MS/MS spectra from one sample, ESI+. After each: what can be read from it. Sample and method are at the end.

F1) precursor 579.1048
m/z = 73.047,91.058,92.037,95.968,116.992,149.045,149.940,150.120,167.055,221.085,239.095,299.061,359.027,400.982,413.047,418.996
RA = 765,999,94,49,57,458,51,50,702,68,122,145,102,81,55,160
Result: Reads as siloxane background ion. Retention time: 23.0 min.

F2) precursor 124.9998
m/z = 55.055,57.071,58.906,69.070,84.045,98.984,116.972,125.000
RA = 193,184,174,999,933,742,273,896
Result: Reads as inorganic or metal-containing ion. Retention time: 23.1 min.

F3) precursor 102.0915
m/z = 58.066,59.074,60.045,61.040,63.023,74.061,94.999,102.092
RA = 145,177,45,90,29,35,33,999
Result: Tentatively Glycine betaine aldehyde, C[N+](C)(C)CC=O or a related isomer (C5H12NO, [M]+). Retention time: 23.2 min.
Annotated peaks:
102.092 precursor
74.061 C3H8NO+ loss of C2H4
60.045 C2H6NO+ loss of C3H6
58.066 C3H8N+ loss of C2H4O
Structure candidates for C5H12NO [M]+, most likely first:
Glycine betaine aldehyde, C[N+](C)(C)CC=O, p=29%
C=C(O)[N+](C)(C)C (in silico), p=3%
none of these, p=68%

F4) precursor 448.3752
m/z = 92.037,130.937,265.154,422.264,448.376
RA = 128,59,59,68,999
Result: The ion is C26H51NNaO3+. This ion alone may not settle the call. Retention time: 23.2 min.

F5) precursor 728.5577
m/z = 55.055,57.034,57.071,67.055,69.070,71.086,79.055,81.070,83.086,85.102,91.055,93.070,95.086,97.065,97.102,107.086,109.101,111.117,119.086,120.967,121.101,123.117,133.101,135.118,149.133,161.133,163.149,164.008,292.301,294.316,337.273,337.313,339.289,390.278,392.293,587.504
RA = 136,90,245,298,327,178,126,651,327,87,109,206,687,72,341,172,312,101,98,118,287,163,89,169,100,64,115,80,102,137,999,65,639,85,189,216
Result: The ion is C41H79NO7P+. Class: Glycerophospholipids. Retention time: 23.2 min.
Annotated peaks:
587.504 C38H67O4+
392.293 C20H43NO4P+
390.278 C20H41NO4P+
294.316 C20H40N+
292.301 C20H38N+
163.149 C12H19+
161.133 C12H17+
149.133 C11H17+
135.118 C10H15+
133.101 C10H13+
123.117 C9H15+
121.101 C9H13+
119.086 C9H11+
111.117 C8H15+
109.101 C8H13+
107.086 C8H11+
97.102 C7H13+
97.065 C6H9O+
95.086 C7H11+
93.070 C7H9+
91.055 C7H7+
85.102 C6H13+
83.086 C6H11+
81.070 C6H9+
79.055 C6H7+
71.086 C5H11+
69.070 C5H9+
67.055 C5H7+
57.071 C4H9+
57.034 C3H5O+
55.055 C4H7+

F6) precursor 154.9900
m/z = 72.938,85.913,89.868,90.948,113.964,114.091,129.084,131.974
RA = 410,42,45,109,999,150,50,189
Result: Reads as inorganic or metal-containing ion. Retention time: 23.4 min.

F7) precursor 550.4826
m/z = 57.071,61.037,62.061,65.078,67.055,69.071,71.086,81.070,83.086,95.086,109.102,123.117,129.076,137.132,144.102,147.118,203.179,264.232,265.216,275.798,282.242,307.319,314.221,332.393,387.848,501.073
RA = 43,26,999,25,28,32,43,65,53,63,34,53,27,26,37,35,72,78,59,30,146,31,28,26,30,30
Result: Tentative composition C34H64NO4+. Retention time: 23.5 min.
Annotated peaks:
264.232 C17H30NO+
123.117 C9H15+
95.086 C7H11+
83.086 C6H11+
81.070 C6H9+
71.086 C5H11+
62.061 C2H8NO+
57.071 C4H9+

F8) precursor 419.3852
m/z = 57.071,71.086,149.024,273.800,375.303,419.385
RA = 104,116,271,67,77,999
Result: The ion is C26H52NaO2+. This ion alone may not settle the call. Retention time: 23.5 min.

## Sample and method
Organism or sample type: Caenorhabditis elegans
Mass spectrometer: Q Exactive HF
Method: MS2 acquisition: top5
Genotype: wild type (N2)
Material: spent medium (exo-metabolome)
Data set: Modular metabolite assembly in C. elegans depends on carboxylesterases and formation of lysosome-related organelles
Tags: metabolomics, C. elegans, carboxylesterase, biosynthesis, Lysosome related organelles, Gut granules
MassIVE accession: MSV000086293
